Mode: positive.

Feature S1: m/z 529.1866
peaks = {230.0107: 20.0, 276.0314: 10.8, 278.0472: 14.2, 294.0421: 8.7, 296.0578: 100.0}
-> Tentative formulas, best first: C23H33N2O10S+ (100% of fragment height). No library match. Eluted at 92 s.

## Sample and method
Source: Epicoccum nigrum
Instrument: Q Exactive
Preparation in this study: Crude extracts of 1 L cultures grown for 1 week; analysed on a Q Exactive mass spectrometer.
This injection: setting: dark; material: crude extract of culture; time: 1 week; strain: cf0051
Title: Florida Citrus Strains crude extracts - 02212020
Tags: citrus
